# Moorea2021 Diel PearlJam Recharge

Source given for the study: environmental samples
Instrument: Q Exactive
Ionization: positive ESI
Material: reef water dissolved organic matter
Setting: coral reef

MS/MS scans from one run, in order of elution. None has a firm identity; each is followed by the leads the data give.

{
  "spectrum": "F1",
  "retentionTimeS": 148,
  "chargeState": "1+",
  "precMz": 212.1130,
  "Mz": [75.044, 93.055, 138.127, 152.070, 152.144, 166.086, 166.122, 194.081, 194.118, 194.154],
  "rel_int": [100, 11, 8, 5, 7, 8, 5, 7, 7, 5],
  "label": ["C3H7O2+", "C3H9O3+", "", "", "", "", "", "", "", ""]
}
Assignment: Ion formula probably C7H18NO6+. Confidence 0.85.

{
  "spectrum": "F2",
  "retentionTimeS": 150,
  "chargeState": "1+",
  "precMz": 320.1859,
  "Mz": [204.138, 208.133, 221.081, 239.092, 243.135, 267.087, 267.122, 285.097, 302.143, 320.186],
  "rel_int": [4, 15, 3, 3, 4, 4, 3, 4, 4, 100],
  "label": ["C13H18NO+", "C12H18NO2+", "C12H13O4+ (C6H13N lost)", "", "", "", "", "", "", "C18H26NO4+ (precursor)"]
}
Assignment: Ion formula probably C18H26NO4+. Confidence 0.72.

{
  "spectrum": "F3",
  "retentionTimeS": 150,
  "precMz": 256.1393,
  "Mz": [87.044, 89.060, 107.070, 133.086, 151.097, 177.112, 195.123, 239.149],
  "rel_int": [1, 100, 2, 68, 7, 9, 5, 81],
  "label": ["", "C4H9O2+", "", "C6H13O3+", "C6H15O4+", "C8H17O4+ (CH5NO3 lost)", "C8H19O5+ (CH3NO2 lost)", ""]
}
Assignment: C9H22NO7+; most likely C9H18O7 as [M+NH4]+. No structure assigned. Confidence 0.78.
Candidates for C9H18O7 [M+NH4]+, with the chance of each: O=C(O)OCCOCCOCCOCCO, p=0.47; other, p=0.53

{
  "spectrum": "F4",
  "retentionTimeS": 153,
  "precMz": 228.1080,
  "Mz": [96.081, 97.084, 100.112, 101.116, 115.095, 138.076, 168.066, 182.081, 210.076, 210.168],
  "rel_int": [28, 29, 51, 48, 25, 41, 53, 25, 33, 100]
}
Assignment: No annotation.

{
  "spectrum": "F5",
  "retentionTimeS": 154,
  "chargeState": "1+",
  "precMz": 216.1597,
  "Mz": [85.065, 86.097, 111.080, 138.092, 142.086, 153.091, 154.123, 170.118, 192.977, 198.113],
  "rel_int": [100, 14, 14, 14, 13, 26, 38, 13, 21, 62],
  "label": ["C5H9O+", "C5H12N+", "C7H11O+", "C8H12NO+ (C3H10O2 lost)", "C7H12NO2+ (C4H10O lost)", "C9H13O2+ (C2H9NO lost)", "C9H16NO+ (C2H6O2 lost)", "C9H16NO2+ (C2H6O lost)", "", ""]
}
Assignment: C11H22NO3+; most likely C11H21NO3 as [M+H]+. No structure assigned. Confidence 0.82.

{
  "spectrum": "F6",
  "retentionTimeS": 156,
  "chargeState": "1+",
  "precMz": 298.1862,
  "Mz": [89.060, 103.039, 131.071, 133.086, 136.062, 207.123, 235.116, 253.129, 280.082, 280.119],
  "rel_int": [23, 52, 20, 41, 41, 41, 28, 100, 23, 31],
  "label": ["C4H9O2+", "C4H7O3+", "C6H11O3+", "C6H13O3+", "", "C9H19O5+ (C3H9NO2 lost)", "", "C10H21O7+ (C2H7N lost)", "", ""]
}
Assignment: C12H28NO7+; most likely C12H24O7 as [M+NH4]+. No structure assigned. Confidence 0.78.
Candidates for C12H24O7 [M+NH4]+, with the chance of each: CCOC(=O)COCCOCCOCCOCCO, p=0.26; other, p=0.74

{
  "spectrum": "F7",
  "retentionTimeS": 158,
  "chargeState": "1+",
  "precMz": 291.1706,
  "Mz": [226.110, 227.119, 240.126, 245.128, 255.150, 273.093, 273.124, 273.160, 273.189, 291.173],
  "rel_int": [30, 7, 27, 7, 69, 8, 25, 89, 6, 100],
  "label": ["C14H14N2O+•", "C14H15N2O+ (C2H8O2 lost)", "C15H16N2O+•", "", "C16H19N2O+ (2 H2O lost)", "", "", "C16H21N2O2+ (H2O lost)", "", "C16H23N2O3+ (precursor)"]
}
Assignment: C16H23N2O3+; most likely C16H22N2O3 as [M+H]+. No structure assigned. Confidence 0.77.

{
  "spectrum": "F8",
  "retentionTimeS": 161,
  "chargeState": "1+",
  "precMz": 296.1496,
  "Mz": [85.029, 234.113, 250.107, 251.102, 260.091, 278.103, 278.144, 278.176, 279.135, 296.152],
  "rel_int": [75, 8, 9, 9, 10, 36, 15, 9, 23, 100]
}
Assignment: The ion is C15H22NO5+.

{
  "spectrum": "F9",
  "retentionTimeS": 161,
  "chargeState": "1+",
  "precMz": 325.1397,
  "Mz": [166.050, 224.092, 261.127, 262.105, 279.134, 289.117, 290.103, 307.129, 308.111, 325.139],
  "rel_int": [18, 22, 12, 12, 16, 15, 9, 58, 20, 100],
  "label": ["C8H8NO3+", "C11H14NO4+", "", "", "C14H19N2O4+ (CH2O2 lost)", "", "C15H16NO5+ (H2O + NH3 lost)", "C15H19N2O5+ (H2O lost)", "", "C15H21N2O6+ (precursor)"]
}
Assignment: C15H21N2O6+; most likely C15H20N2O6 as [M+H]+. No structure assigned. Confidence 0.71.

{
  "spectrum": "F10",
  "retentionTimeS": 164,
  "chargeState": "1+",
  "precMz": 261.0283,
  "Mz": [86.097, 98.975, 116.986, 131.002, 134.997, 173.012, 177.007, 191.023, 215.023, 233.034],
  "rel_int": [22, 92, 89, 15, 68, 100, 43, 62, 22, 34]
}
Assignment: Likely calcium adduct ion: CaC8H13O7+. Confidence 0.82.

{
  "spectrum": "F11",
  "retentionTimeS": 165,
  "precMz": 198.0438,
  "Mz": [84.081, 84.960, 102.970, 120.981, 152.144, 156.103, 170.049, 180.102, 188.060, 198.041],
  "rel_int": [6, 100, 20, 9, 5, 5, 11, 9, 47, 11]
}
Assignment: Likely calcium adduct ion: CaC7H12NO3+. Confidence 0.80.

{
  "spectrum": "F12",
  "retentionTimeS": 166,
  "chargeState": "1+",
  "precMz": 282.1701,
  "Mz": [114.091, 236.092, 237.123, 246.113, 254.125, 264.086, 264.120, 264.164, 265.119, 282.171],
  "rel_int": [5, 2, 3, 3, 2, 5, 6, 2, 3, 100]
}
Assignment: Ion formula probably C15H24NO4+. A better scan would help confirm this.

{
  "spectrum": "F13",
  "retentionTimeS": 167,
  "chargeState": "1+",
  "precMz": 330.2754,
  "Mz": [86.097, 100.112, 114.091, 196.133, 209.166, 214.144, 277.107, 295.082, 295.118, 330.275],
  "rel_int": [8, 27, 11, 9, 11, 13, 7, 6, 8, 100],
  "label": ["C5H12N+", "C6H14N+", "C6H12NO+", "", "", "C11H20NO3+", "", "", "", "C17H36N3O3+ (precursor)"]
}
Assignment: Ion formula probably C17H36N3O3+. Confidence 0.75.

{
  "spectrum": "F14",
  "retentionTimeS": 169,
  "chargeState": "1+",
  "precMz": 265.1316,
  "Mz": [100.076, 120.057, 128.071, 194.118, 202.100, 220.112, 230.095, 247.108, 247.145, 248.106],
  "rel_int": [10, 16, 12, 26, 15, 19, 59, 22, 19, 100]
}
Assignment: Neutral losses: NH3 to 248.106, H2O + NH3 to 230.095. Fragments with one fitting formula: 128.071 C6H10NO2+, 100.076 C5H10NO+. Candidate ion formulas, none certain: C10H22N2O4P+ 0.17; C11H22ClN2O3+ 0.10.

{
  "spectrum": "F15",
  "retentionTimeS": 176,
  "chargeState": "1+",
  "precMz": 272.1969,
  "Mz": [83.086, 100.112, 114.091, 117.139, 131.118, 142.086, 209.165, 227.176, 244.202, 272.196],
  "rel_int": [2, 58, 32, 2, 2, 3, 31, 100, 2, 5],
  "label": ["", "C6H14N+", "C6H12NO+", "", "", "", "C12H21N2O+ (CH5NO2 lost)", "C12H23N2O2+ (CH3NO lost)", "", "C13H26N3O3+ (precursor)"]
}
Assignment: C13H26N3O3+; most likely C13H25N3O3 as [M+H]+. No structure assigned. A better scan would help confirm this. Confidence 0.75.

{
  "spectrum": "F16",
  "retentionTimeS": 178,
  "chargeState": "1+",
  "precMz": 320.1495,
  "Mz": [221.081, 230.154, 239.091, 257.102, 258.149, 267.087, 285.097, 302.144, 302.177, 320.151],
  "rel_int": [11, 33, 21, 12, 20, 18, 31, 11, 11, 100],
  "label": ["C12H13O4+ (C5H9NO lost)", "C15H20NO+ (C2H2O4 lost)", "C12H15O5+ (C5H7N lost)", "", "C16H20NO2+ (CH2O3 lost)", "", "", "", "", "C17H22NO5+ (precursor)"]
}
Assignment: Ion formula probably C17H22NO5+. Confidence 0.51.

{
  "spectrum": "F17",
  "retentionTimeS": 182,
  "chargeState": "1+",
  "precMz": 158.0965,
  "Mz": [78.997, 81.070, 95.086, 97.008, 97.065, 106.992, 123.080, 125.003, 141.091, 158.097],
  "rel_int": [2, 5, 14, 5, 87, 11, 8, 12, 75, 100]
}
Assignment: Unknown.

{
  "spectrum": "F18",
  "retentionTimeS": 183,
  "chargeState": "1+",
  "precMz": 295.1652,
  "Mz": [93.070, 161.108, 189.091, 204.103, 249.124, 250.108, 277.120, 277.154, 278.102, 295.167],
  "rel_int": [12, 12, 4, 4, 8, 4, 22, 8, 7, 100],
  "label": ["C7H9+", "C10H13N2+", "C12H13O2+", "C12H14NO2+ (C3H9NO2 lost)", "C13H17N2O3+ (C2H6O lost)", "C13H16NO4+ (C2H7N lost)", "", "C15H21N2O3+ (H2O lost)", "", "C15H23N2O4+ (precursor)"]
}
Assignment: Ion formula probably C15H23N2O4+. This ion alone may not settle the call. Confidence 0.55.

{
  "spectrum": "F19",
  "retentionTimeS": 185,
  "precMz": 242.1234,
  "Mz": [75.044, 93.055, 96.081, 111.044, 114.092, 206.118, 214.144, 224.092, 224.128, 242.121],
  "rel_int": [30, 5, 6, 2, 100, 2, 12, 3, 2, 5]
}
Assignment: Candidate ion formulas, none certain: C8H20NO7+ 0.86. Under C8H20NO7+: assigned ions: 93.055 C3H9O3+, 75.044 C3H7O2+.

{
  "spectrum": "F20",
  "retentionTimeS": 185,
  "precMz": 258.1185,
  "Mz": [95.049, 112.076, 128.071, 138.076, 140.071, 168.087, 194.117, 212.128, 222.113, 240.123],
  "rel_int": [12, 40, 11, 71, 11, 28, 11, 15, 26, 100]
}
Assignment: No annotation.

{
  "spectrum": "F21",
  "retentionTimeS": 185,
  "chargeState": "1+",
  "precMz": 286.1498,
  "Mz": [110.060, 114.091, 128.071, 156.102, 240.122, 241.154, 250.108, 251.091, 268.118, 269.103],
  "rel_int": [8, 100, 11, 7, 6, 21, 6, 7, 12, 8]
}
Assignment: Candidate ion formulas, none certain: C10H24NO8+ 0.16.

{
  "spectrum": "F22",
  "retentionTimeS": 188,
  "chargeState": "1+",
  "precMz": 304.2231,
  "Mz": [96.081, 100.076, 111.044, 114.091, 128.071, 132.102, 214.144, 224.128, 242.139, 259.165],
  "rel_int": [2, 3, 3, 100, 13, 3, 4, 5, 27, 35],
  "label": ["", "", "", "C6H12NO+", "C6H10NO2+", "", "", "", "", "C12H23N2O4+ (C2H7N lost)"]
}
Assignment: Ion formula probably C14H30N3O4+. Confidence 0.54.

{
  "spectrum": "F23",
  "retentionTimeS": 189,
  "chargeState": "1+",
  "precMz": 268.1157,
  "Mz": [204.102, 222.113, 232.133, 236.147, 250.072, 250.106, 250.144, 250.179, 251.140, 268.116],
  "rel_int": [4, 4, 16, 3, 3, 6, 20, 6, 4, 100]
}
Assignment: The ion is C11H19NNaO5+. This ion alone may not settle the call.

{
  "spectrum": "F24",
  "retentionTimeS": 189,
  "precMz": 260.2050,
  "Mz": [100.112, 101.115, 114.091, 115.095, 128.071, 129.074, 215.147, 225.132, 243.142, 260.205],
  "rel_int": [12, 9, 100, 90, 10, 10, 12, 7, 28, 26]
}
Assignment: The ion is C13H27N2O3+. What was isolated is the M+1 isotope of that ion.

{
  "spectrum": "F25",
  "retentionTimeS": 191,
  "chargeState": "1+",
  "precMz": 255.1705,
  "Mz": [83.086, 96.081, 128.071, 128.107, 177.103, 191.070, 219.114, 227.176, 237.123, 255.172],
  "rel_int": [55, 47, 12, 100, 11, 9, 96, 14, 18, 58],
  "label": ["C6H11+", "C6H10N+", "C6H10NO2+", "C7H14NO+", "C10H13N2O+ (C3H10O2 lost)", "", "", "C12H23N2O2+ (CO lost)", "", "C13H23N2O3+ (precursor)"]
}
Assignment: The ion is C13H23N2O3+. A better scan would help confirm this. Confidence 0.93.

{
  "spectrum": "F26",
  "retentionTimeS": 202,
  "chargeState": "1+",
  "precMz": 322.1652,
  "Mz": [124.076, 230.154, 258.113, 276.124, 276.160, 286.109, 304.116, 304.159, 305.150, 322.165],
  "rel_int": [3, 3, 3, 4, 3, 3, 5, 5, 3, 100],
  "label": ["C7H10NO+", "C15H20NO+ (C2H4O4 lost)", "C15H16NO3+ (C2H8O2 lost)", "C15H18NO4+ (C2H6O lost)", "C16H22NO3+ (CH2O2 lost)", "", "", "", "", "C17H24NO5+ (precursor)"]
}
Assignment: Ion formula probably C17H24NO5+. Confidence 0.81.

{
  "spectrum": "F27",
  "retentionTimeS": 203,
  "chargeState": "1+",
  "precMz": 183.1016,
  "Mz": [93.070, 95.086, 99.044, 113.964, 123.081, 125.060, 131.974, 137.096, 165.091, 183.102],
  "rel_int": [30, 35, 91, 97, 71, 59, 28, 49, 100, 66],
  "label": ["C7H9+ (C3H6O3 lost)", "C7H11+ (C3H4O3 lost)", "C5H7O2+ (C5H8O lost)", "", "C8H11O+ (C2H4O2 lost)", "C7H9O2+ (C3H6O lost)", "", "C9H13O+ (CH2O2 lost)", "C10H13O2+ (H2O lost)", "C10H15O3+ (precursor)"]
}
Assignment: C10H15O3+; most likely C10H14O3 as [M+H]+. No structure assigned. Confidence 0.84.

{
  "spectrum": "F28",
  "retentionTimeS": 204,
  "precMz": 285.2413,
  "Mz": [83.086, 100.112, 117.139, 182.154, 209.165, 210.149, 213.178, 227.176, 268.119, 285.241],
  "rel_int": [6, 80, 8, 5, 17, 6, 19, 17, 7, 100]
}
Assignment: Fragments with one fitting formula: 83.086 C6H11+.

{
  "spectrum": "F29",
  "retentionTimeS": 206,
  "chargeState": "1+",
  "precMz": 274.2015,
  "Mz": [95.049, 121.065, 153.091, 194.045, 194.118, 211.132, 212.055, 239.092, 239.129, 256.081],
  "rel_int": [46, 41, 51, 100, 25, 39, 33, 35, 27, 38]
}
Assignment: Ion formula probably C14H28NO4+. A better scan would help confirm this.

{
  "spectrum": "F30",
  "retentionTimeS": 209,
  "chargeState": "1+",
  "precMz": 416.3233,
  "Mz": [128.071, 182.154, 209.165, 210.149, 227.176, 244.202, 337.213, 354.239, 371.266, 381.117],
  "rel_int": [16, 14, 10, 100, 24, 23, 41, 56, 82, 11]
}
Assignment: Neutral losses: C2H7N to 371.266. Fragments with one fitting formula: 128.071 C6H10NO2+.

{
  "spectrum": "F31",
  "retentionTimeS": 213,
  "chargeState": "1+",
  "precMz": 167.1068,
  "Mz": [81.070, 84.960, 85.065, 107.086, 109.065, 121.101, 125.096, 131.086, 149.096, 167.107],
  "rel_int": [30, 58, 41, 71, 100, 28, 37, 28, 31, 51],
  "label": ["C6H9+ (C4H6O2 lost)", "", "C5H9O+ (C5H6O lost)", "C8H11+ (C2H4O2 lost)", "C7H9O+ (C3H6O lost)", "C9H13+ (CH2O2 lost)", "C8H13O+ (C2H2O lost)", "C10H11+ (2 H2O lost)", "C10H13O+ (H2O lost)", "C10H15O2+ (precursor)"]
}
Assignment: C10H15O2+; most likely C10H14O2 as [M+H]+. No structure assigned. Confidence 0.83.

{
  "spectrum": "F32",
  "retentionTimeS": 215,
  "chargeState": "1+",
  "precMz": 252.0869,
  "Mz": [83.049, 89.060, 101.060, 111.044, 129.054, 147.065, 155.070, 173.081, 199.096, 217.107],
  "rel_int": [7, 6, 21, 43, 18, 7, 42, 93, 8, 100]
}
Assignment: Fragments with one fitting formula: 129.054 C6H9O3+, 111.044 C6H7O2+, 101.060 C5H9O2+, 89.060 C4H9O2+, 83.049 C5H7O+.

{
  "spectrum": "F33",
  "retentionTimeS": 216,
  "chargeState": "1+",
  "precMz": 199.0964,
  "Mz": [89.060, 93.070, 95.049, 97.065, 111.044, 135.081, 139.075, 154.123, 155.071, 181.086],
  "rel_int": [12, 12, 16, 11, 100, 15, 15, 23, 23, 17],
  "label": ["C4H9O2+", "C7H9+", "C6H7O+", "C6H9O+", "C6H7O2+ (C4H8O2 lost)", "C9H11O+ (CH2O2 + H2O lost)", "C8H11O2+ (C2H4O2 lost)", "", "C8H11O3+ (C2H4O lost)", "C10H13O3+ (H2O lost)"]
}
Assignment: The ion is C10H15O4+. A better scan would help confirm this. Confidence 0.98.

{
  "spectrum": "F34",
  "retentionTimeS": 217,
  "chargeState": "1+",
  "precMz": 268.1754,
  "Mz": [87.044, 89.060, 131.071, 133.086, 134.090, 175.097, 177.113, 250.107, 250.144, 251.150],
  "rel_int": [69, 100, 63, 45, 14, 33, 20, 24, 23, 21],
  "label": ["C4H7O2+", "C4H9O2+", "C6H11O3+", "C6H13O3+", "", "C8H15O4+ (C3H11NO2 lost)", "C8H17O4+ (C3H9NO2 lost)", "", "", "C11H23O6+ (NH3 lost)"]
}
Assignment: C11H26NO6+; most likely C11H22O6 as [M+NH4]+. No structure assigned. Confidence 0.87.
